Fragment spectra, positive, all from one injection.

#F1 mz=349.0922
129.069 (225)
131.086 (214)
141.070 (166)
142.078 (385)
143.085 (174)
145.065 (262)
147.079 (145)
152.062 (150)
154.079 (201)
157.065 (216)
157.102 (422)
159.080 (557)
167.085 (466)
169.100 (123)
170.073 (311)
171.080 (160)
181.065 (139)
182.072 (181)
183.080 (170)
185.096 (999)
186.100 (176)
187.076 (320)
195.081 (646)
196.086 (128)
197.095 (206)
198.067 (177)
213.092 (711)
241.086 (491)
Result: Main product ions: 241.086 C15H13O3+, 213.092 C14H13O2+, 195.081 C14H11O+, 185.096 C13H13O+, 167.085 C13H11+, 159.080 C11H11O+. Likely formula C17H16O8 ([M+H]+, ion C17H17O8+). Confidence 0.89. RT = 3.1 min.
Chance of each structure for C17H16O8 [M+H]+: Lactucin 15-oxalate, C=C1C(=O)OC2C3C(COC(=O)C(=O)O)=CC(=O)C3=C(C)CC(O)C12 0.14; none of these 0.86

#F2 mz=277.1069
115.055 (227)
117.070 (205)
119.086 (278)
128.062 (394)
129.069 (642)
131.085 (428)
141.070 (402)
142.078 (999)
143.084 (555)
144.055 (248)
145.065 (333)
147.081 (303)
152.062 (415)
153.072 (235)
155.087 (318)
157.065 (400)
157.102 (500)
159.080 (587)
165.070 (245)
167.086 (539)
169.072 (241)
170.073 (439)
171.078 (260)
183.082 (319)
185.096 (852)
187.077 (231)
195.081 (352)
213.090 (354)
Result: Mass differences fit CH2O2 + H2O to 213.090, C5H8O4 to 145.065, C6H10O5 to 115.055. Fragments: 185.096 C13H13O+, 167.086 C13H11+, 159.080 C11H11O+, 129.069 C10H9+. Tentatively Lactucin, C=C1C(=O)OC2C3C(CO)=CC(=O)C3=C(C)CC(O)C12 or a related isomer (C15H16O5, [M+H]+). Confidence 0.52. RT = 3.3 min.
Chance of each structure for C15H16O5 [M+H]+: Lactucin, C=C1C(=O)OC2C3C(CO)=CC(=O)C3=C(C)CC(O)C12 0.26; none of these 0.74

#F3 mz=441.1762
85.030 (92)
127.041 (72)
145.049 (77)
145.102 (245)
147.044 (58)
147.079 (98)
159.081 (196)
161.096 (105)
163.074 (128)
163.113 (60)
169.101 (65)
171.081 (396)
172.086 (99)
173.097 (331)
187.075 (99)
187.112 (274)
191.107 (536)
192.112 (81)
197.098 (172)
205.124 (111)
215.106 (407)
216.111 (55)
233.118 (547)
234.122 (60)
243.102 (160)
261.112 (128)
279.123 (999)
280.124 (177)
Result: Mass differences fit C6H10O5 to 279.123, C6H12O6 to 261.112. Peaks explained: 279.123 C15H19O5+, 233.118 C14H17O3+, 215.106 C14H15O2+, 191.107 C12H15O2+, 173.097 C12H13O+, 171.081 C12H11O+. Likely formula C21H28O10 ([M+H]+, ion C21H29O10+). Confidence 0.82. RT = 3.5 min.
Chance of each structure for C21H28O10 [M+H]+: Cichorioside B, CC1=C2C(=O)C=C(COC3OC(CO)C(O)C(O)C3O)C2C2OC(=O)C(C)C2C(O)C1 0.37; Cichorioside H, CC1=C2C(=O)C=C(CO)C2C2OC(=O)C(C)C2CC1OC1OC(CO)C(O)C(O)C1O 0.04; none of these 0.59

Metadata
Source given for the study: food metagenome
Acquired on: maXis
Method: dilution 1x
Material: red leaf lettuce
Project: GFOP - subsets - Qemistree
